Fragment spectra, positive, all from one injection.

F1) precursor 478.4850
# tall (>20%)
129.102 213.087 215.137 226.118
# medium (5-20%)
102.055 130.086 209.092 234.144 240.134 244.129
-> Low-mass fragments fit 102.055 C4H8NO2+. Eluted at 3.7 min.

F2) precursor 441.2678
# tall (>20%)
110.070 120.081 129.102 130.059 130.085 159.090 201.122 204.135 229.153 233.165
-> Low-mass fragments fit 120.081 C8H10N+. Possible markers: 120.081 (phenylalanine immonium). Eluted at 3.8 min.

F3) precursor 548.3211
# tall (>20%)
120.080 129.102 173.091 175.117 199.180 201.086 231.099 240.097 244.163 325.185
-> Best ion formula, uncertain: C27H50NO8S+. The call may need more than this one scan. Some main peaks are unassigned, so the spectrum may be mixed. Eluted at 3.7 min.

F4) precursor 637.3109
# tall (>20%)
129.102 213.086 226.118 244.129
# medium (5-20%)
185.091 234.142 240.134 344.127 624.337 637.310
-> No annotation. Eluted at 3.7 min.

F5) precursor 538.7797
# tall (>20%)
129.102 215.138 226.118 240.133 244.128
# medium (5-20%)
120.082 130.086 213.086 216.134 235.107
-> Low-mass fragments fit 130.086 C6H12NO2+. Eluted at 3.8 min.

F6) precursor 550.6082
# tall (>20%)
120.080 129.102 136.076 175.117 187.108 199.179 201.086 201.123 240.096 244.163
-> Low-mass fragments fit 136.076 C8H10NO+, 120.080 C8H10N+. Possible markers: 136.076 (tyrosine immonium), 120.080 (phenylalanine immonium). Eluted at 3.7 min.

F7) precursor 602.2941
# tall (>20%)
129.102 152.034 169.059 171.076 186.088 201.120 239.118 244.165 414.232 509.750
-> No confident match or formula. Eluted at 3.6 min.

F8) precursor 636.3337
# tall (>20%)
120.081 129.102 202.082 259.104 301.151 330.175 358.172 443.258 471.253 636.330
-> Likely formula C29H45N7O9 ([M+H]+, ion C29H46N7O9+). Likely class: Polypeptides. Eluted at 3.9 min.
Assigned peaks: 636.330 = C29H46N7O9+ (precursor); 471.253 = C20H35N6O7+ (loss of C9H11NO2); 443.258 = C19H35N6O6+ (loss of C10H11NO3); 358.172 = C14H24N5O6+; 301.151 = C12H21N4O5+; 120.081 = C8H10N+

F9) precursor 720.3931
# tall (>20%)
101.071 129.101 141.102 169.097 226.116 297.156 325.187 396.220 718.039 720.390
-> Low-mass fragments fit 101.071 C4H9N2O+. Eluted at 3.8 min.

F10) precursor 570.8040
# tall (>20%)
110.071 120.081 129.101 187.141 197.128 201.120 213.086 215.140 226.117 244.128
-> Low-mass fragments fit 120.081 C8H10N+. Possible markers: 120.081 (phenylalanine immonium). Eluted at 3.7 min.

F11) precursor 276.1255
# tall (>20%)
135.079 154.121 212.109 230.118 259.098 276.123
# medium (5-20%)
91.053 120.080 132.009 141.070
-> Tentatively 2-(7-carboxyheptyl)-1,3-thiazolidine-4-carboxylic acid, O=C(O)CCCCCCCC1NC(C(=O)O)CS1 (C12H21NO4S, [M+H]+). Likely class: Carboxylic acids and derivatives. Eluted at 3.6 min.
Ranked candidates for C12H21NO4S [M+H]+: 2-(7-carboxyheptyl)-1,3-thiazolidine-4-carboxylic acid, O=C(O)CCCCCCCC1NC(C(=O)O)CS1 0.67; something else 0.33
Assigned peaks: 276.123 = C12H22NO4S+ (precursor); 259.098 = C12H19O4S+ (loss of NH3); 212.109 = C11H18NOS+ (loss of CH2O2 + H2O); 154.121 = C9H16NO+ (loss of C3H6O3S); 141.070 = C11H9+ (loss of CH13NO4S); 120.080 = C8H10N+ (loss of C4H12O4S); 91.053 = C7H7+ (loss of C5H15NO4S)

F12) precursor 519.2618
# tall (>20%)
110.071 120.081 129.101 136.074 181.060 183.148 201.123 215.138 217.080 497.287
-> Low-mass fragments fit 120.081 C8H10N+. Possible markers: 120.081 (phenylalanine immonium). Eluted at 3.7 min.

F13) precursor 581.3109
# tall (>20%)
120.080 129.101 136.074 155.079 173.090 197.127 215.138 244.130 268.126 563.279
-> Low-mass fragments fit 120.080 C8H10N+. Possible markers: 120.080 (phenylalanine immonium). Eluted at 3.7 min.

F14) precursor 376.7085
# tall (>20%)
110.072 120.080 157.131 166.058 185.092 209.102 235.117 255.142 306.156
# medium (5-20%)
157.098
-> Low-mass fragments fit 120.080 C8H10N+. Possible markers: 120.080 (phenylalanine immonium). Eluted at 3.8 min.

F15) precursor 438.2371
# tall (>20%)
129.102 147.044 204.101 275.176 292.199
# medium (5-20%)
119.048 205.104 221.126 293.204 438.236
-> [M+H]+ of C25H31N3O4, probably Dicoumaroyl Spermidine, O=C(C=Cc1ccc(O)cc1)NCCCCNCCCNC(=O)C=Cc1ccc(O)cc1. Eluted at 3.8 min.
Ranked candidates for C25H31N3O4 [M+H]+: Dicoumaroyl Spermidine, O=C(C=Cc1ccc(O)cc1)NCCCCNCCCNC(=O)C=Cc1ccc(O)cc1 0.75; O=C1CC(c2ccc(O)cc2)NCCCN(C(=O)C=Cc2ccc(O)cc2)CCCCN1 0.07; something else 0.18
Assigned peaks: 438.236 = C25H32N3O4+ (precursor); 275.176 = C16H23N2O2+ (loss of C9H9NO2); 204.101 = C12H14NO2+ from *CCCNC(=O)C=Cc1ccc(O)cc1; 147.044 = C9H7O2+ coumaroyl acylium

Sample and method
Mass spectrometer: maXis
Preparation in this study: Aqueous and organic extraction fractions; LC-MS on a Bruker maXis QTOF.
Run type: pooled QC
Title: Mouse dataset
